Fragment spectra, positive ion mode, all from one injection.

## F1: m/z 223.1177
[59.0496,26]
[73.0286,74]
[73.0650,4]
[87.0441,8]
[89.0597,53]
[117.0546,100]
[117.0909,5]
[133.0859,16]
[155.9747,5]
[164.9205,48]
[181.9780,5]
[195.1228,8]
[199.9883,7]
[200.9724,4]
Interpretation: [M+H]+ of C9H18O6, probably 2-[2-[2-(2-hydroxyethoxy)ethoxy]ethoxy]ethyl formate, O=COCCOCCOCCOCCO. (p = 0.71). RT = 1.3 min.
Possible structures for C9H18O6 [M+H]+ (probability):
2-[2-[2-(2-hydroxyethoxy)ethoxy]ethoxy]ethyl formate, O=COCCOCCOCCOCCO, p=0.71
not listed, p=0.29
Annotated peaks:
195.1228 C8H19O5+
117.0909 C6H13O2+
117.0546 C5H9O3+
89.0597 C4H9O2+ from *CCOCCO
87.0441 C4H7O2+
73.0650 C4H9O+
73.0286 C3H5O2+
59.0496 C3H7O+

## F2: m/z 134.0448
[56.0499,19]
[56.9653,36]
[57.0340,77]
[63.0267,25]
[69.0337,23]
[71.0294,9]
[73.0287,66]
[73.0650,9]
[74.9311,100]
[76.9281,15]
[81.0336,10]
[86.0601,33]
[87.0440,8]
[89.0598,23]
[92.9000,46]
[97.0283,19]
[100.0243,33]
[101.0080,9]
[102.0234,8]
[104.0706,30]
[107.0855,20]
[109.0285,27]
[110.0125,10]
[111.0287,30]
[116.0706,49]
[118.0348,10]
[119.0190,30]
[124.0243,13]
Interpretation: The ion is C4H8NO4+. A better scan would help confirm this. Some main peaks are unassigned, so the spectrum may be mixed. RT = 1.3 min

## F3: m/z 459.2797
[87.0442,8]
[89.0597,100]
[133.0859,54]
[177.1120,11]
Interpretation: [M+H]+ of C20H42O11; best candidate, uncertain: decaethylene glycol, OCCOCCOCCOCCOCCOCCOCCOCCOCCOCCO. Class: Organooxygen compounds. (p = 0.67). RT = 1.3 min.
Possible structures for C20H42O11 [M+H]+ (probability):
decaethylene glycol, OCCOCCOCCOCCOCCOCCOCCOCCOCCOCCO, p=0.67
not listed, p=0.33
Annotated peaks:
89.0597 C4H9O2+
87.0442 C4H7O2+

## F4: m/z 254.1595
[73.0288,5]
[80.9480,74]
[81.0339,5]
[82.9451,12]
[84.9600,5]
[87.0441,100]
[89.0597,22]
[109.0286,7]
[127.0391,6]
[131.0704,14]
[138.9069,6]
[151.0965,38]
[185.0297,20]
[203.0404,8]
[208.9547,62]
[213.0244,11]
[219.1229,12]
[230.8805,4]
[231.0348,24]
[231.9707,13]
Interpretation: C10H24NO6+; most likely C10H20O6 as [M+NH4]+. No structure assigned. Some main peaks are unassigned, so the spectrum may be mixed. RT = 1.3 min

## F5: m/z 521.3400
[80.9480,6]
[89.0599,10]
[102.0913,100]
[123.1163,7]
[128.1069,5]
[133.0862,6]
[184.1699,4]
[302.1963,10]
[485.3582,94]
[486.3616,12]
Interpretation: Small ions: 123.1163 C9H15+, 102.0913 C5H12NO+, 89.0599 C4H9O2+. No confident formula. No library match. RT = 1.3 min

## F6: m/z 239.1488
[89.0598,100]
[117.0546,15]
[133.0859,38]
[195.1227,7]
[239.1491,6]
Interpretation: [M+H]+ of C10H22O6, probably pentaethylene glycol, OCCOCCOCCOCCOCCO. (p = 0.78). RT = 1.3 min.
Possible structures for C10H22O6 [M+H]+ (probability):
pentaethylene glycol, OCCOCCOCCOCCOCCO, p=0.78
not listed, p=0.22
Annotated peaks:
239.1491 C10H23O6+ precursor
195.1227 C8H19O5+
117.0546 C5H9O3+
89.0598 C4H9O2+ from *CCOCCO

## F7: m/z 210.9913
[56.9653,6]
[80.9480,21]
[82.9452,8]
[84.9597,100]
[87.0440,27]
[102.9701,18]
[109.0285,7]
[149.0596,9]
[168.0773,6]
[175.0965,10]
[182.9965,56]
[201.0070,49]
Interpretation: Neutral losses: CO to 182.9965. Small ions: 87.0440 C4H7O2+. No confident formula. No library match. RT = 1.4 min

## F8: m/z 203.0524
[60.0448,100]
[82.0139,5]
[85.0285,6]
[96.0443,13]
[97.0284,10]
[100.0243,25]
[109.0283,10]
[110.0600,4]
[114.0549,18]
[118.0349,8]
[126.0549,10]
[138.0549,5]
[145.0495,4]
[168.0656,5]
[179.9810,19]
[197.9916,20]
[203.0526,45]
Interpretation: The ion is C6H12NaO6+. Another ion of the same compound would help confirm this. Some main peaks are unassigned, so the spectrum may be mixed. RT = 1.4 min

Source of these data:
Source given for the study: environmental samples
Acquired on: Q Exactive
Preparation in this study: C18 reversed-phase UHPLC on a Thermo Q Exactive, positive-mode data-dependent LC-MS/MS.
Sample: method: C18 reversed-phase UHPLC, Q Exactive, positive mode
Study: EMP 500 Metabolomics
